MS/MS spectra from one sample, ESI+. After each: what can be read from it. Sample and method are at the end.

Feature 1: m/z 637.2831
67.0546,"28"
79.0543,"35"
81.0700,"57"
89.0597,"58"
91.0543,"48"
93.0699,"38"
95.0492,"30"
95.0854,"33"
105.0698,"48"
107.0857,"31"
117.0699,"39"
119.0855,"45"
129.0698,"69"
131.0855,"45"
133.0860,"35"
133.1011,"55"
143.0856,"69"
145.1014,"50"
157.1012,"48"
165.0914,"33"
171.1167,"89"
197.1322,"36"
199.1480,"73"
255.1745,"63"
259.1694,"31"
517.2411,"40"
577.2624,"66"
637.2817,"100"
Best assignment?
Precursor loses C2H4O2 to 577.2624. Tentative composition C30H46NaO13+. Retention 5.4 min.

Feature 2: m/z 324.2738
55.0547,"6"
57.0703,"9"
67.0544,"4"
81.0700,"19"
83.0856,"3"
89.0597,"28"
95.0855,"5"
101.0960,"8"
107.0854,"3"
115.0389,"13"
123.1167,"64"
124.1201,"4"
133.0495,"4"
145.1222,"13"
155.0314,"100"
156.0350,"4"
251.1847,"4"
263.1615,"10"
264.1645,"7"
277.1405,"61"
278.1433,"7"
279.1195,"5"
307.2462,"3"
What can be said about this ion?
Composition C16H38NO5+; not identified further. This scan alone may not settle the call. Retention 5.4 min.

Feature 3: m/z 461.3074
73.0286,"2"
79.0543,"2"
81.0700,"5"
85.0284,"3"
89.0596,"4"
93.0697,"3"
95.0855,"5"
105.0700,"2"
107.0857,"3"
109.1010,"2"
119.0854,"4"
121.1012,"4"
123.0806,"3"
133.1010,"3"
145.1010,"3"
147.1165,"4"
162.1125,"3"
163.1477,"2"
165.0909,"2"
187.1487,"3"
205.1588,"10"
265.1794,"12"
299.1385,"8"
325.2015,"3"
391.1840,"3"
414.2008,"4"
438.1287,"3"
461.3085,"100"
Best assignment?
Likely formula C22H46O8 ([M+Na]+, ion C22H46NaO8+). Likely class: Organooxygen compounds. Another ion of the same compound would help confirm this. Retention 5.4 min.

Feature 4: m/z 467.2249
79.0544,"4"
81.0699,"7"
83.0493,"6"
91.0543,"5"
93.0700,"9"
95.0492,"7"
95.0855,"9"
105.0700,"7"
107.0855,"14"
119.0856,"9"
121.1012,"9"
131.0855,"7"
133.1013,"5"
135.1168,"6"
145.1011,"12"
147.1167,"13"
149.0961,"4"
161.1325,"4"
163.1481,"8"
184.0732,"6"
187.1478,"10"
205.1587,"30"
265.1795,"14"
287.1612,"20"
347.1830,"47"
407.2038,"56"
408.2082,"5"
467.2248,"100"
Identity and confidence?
Precursor loses C2H4O2 to 407.2038, C6H12O6 to 287.1612. Likely formula C22H36O9 ([M+Na]+, ion C22H36NaO9+). Retention 5.5 min.

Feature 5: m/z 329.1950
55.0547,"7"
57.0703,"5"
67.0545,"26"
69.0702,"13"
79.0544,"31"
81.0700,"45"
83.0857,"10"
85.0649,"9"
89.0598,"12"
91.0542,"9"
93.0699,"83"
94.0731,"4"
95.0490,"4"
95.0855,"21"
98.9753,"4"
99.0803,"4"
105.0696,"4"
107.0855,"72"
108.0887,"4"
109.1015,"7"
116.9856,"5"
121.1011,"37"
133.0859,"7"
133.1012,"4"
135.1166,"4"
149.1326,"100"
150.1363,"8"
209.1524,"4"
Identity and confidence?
Precursor loses C6H12O6 to 149.1326. Likely formula C17H28O6 ([M+H]+, ion C17H29O6+). Likely class: Carboxylic acids and derivatives. Retention 5.4 min.

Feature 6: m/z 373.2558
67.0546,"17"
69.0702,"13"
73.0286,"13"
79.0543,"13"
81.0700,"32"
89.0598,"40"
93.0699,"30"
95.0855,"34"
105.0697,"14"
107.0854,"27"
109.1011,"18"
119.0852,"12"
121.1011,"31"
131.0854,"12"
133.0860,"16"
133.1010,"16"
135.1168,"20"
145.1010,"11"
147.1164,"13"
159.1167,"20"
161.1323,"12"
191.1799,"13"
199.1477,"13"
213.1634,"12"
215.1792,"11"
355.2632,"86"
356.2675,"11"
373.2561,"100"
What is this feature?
Low-mass fragments fit 121.1011 C9H13+, 95.0855 C7H11+, 93.0699 C7H9+, 89.0598 C4H9O2+, 81.0700 C6H9+. Commonly read as 89.0598 (polyethylene glycol unit), though other structures fit. No formula scored well. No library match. Retention 5.4 min.

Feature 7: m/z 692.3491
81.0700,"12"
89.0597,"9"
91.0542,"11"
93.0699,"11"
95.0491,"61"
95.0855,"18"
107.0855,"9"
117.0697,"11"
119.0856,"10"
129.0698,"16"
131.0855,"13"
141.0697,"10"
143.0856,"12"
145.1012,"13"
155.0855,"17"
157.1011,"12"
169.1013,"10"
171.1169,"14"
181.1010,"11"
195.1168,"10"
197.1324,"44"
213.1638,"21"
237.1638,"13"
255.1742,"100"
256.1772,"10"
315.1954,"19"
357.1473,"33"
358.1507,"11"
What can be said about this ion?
Low-mass fragments fit 171.1169 C13H15+, 155.0855 C12H11+, 129.0698 C10H9+, 95.0855 C7H11+, 95.0491 C6H7O+. Candidate ion formulas, none certain: C32H54NO15+ (100% of fragment height). If right, neutral C32H50O15, [M+NH4]+. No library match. Retention 5.5 min.

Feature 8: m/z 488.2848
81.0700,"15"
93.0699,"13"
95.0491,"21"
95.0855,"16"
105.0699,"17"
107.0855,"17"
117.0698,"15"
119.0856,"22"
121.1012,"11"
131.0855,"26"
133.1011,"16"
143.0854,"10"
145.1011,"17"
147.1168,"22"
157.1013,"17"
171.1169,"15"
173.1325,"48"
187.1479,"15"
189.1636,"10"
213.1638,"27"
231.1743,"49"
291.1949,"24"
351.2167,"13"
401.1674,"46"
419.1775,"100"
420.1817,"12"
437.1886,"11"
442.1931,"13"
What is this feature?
Likely formula C24H38O9 ([M+NH4]+, ion C24H42NO9+). Retention 5.5 min.

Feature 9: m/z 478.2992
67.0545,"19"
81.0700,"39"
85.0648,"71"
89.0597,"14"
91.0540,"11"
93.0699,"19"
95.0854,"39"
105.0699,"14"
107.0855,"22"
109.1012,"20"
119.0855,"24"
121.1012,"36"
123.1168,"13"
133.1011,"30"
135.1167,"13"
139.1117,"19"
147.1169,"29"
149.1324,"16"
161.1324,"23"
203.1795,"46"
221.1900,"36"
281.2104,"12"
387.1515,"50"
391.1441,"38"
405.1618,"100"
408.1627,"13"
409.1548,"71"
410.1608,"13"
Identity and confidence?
Tentative composition C23H44NO9+. This scan alone may not settle the call. Retention 5.4 min.

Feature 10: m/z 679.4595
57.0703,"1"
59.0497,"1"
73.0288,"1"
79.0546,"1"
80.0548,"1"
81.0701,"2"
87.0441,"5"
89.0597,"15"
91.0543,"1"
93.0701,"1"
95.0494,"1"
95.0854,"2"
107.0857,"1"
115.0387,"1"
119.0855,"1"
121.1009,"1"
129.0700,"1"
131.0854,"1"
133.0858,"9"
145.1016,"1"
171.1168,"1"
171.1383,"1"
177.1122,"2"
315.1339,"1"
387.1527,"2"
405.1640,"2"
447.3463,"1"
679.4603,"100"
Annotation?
[M+Na]+ of C33H68O12, probably PPG (11), CC(O)COC(C)COC(C)COC(C)COC(C)COC(C)COC(C)COC(C)COC(C)COC(C)COC(C)CO. Likely class: Organooxygen compounds. Another ion of the same compound would help confirm this. Retention 5.4 min.

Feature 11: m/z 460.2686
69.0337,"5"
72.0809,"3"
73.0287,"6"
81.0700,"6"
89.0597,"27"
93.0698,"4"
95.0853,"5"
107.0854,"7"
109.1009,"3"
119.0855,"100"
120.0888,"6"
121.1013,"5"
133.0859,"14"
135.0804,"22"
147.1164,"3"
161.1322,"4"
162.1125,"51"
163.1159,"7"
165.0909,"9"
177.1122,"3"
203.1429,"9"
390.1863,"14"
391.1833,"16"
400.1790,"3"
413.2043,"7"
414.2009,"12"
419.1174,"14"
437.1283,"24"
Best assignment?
Tentative composition C27H34N5O2+. This scan alone may not settle the call. Retention 5.5 min.
Possible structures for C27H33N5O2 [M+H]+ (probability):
  CN1CCC(N2CCN(C(=O)C(NC(=O)c3ccc4cc[nH]c4c3)c3ccccc3)CC2)CC1 (0.22)
  other (0.78)

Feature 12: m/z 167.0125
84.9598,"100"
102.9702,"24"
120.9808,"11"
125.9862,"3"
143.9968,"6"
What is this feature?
Likely calcium adduct ion: CaC5H7N2O2+. Retention 5.5 min.

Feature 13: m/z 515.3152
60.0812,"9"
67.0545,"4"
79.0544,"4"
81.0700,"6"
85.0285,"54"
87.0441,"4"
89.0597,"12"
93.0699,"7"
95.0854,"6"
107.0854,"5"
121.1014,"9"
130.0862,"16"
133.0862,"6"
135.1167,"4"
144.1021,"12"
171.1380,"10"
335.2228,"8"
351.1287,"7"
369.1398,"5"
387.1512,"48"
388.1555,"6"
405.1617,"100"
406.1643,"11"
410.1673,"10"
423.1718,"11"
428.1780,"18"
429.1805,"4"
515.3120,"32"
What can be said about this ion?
Low-mass fragments fit 171.1380 C10H19O2+, 144.1021 C7H14NO2+, 130.0862 C6H12NO2+, 89.0597 C4H9O2+, 85.0285 C4H5O2+. Commonly read as 85.0285 (the acylcarnitine marker), though other structures fit. No formula scored well. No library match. Retention 5.4 min.

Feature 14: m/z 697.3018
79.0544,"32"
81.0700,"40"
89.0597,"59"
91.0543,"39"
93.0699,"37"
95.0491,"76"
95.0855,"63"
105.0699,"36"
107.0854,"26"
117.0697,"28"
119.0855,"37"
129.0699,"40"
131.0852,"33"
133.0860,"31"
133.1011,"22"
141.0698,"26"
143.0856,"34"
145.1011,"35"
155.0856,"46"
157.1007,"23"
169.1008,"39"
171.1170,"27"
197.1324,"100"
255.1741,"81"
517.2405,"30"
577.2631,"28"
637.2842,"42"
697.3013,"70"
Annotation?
Precursor loses C6H12O6 to 517.2405. Low-mass fragments fit 155.0856 C12H11+, 95.0855 C7H11+, 95.0491 C6H7O+, 89.0597 C4H9O2+, 81.0700 C6H9+. Commonly read as 89.0597 (polyethylene glycol unit), though other structures fit. Candidate ion formulas, none certain: C29H49N2O17+ (100% of fragment height); C27H54O18P+ (100% of fragment height). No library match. Retention 5.4 min.

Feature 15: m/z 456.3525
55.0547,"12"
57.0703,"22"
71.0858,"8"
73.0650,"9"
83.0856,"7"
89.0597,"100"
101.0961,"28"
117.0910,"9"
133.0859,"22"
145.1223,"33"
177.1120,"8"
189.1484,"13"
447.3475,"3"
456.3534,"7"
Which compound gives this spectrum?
[M+NH4]+ of C22H46O8; best candidate, uncertain: CCCCOCCOCCOCCOCCOCCOCCOCCOCCCC. Likely class: Organooxygen compounds. Retention 5.4 min.
Possible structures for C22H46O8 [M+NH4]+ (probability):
  CCCCOCCOCCOCCOCCOCCOCCOCCOCCCC (0.64)
  other (0.36)

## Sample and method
Organism or sample type: Homo sapiens
Acquired on: Q Exactive
Study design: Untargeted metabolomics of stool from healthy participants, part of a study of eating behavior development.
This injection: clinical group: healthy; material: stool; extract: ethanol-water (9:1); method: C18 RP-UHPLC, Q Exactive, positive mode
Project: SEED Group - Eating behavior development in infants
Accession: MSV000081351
